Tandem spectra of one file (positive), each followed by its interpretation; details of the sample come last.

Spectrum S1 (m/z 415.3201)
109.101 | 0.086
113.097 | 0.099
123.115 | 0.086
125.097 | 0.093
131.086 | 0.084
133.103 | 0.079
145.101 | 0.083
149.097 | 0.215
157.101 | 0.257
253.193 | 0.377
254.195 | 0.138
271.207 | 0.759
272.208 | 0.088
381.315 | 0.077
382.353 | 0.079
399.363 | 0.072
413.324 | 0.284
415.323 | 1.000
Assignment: Low-mass fragments fit 157.101 C12H13+, 145.101 C11H13+, 109.101 C8H13+. Formula: undetermined. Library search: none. RT = 7.6 min

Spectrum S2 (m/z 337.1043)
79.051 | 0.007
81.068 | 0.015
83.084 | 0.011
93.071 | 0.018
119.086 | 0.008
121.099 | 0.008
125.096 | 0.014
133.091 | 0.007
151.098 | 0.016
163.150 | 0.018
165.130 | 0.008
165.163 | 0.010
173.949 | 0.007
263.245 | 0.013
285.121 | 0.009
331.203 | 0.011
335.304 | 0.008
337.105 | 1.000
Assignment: Best ion formula, uncertain: C18H18NaO5+. A better scan would help confirm this. RT = 6.8 min

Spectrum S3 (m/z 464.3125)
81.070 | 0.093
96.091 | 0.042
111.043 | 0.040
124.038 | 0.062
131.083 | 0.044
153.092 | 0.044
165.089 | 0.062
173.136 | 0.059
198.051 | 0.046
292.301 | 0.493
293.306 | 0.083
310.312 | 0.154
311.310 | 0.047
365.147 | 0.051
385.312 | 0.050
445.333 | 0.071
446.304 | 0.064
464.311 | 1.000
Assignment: Composition C23H47NO6P+; not identified further. RT = 6.0 min

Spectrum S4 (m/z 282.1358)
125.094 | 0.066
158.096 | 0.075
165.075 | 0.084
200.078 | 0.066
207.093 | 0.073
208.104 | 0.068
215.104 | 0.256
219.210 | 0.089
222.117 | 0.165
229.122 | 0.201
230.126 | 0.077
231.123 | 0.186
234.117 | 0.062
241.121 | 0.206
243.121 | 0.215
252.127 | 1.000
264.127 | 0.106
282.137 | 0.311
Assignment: Low-mass fragments fit 158.096 C11H12N+. Tentative formulas, best first: C14H21ClN3O+ (37% of fragment height). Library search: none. RT = 7.0 min

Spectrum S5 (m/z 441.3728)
95.086 | 0.118 = C7H11+
121.101 | 0.106 = C9H13+
135.116 | 0.131 = C10H15+
149.133 | 0.116 = C11H17+
161.132 | 0.101 = C12H17+
163.149 | 0.141
177.163 | 0.109 = C13H21+
203.178 | 0.185 = C15H23+
207.174 | 0.111 = C14H23O+
215.180 | 0.125
217.194 | 0.112
221.190 | 0.229 = C15H25O+
229.193 | 0.116
233.190 | 0.122 = C16H25O+
247.206 | 0.175 = C17H27O+ (C13H22O lost)
423.361 | 0.633 = C30H47O+ (H2O lost)
424.366 | 0.159
441.374 | 1.000 = C30H49O2+ precursor
Assignment: [M+H]+ of C30H48O2; a weak lead is Soyaspongenol C, CC1(C)C=CC2(C)CCC3(C)C(=CCC4C5(C)CCC(O)C(C)(CO)C5CCC43C)C2C1 or something close to it. Class: Prenol lipids. RT = 6.5 min.
Chance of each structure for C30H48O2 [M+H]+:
- Soyaspongenol C, CC1(C)C=CC2(C)CCC3(C)C(=CCC4C5(C)CCC(O)C(C)(CO)C5CCC43C)C2C1 (0.27)
- CC1(C)CCC23CCC4(C)C(CCC5C6(C)CC(=O)CC(C)(C)C6CCC54C)C2C1OC3 (0.11)
- allobetulone, CC1(C)CCC23CCC4(C)C(CCC5C6(C)CCC(=O)C(C)(C)C6CCC54C)C2C1OC3 (0.08)
- other (0.54)

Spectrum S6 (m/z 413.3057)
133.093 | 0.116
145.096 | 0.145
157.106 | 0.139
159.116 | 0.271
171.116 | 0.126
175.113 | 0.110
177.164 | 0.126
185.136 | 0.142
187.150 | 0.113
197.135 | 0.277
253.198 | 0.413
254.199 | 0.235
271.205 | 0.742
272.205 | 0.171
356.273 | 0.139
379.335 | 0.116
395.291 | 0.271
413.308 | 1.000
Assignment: Low-mass fragments fit 171.116 C13H15+, 145.096 C6H13N2O2+. Formula: undetermined. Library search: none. RT = 5.9 min

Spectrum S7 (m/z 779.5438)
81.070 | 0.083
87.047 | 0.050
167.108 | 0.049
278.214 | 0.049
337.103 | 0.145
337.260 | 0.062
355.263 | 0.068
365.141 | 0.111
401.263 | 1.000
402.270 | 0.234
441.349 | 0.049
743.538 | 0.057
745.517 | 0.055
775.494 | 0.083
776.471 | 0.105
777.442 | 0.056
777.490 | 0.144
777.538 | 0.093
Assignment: Composition C46H76NaO8+; not identified further. A better scan would help confirm this. RT = 7.1 min

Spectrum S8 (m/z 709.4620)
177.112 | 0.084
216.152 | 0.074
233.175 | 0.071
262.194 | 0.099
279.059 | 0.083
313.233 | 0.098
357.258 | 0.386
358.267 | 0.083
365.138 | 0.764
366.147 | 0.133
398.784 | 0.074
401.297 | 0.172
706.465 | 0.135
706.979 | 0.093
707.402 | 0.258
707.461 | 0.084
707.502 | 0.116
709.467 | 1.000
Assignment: Formula: undetermined. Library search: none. RT = 7.9 min

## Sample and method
Species: Homo sapiens
Acquired on: maXis
Material: feces
Data set: Danone fermentation study
Tags: fecal, fermentation, fermented foods
Accession: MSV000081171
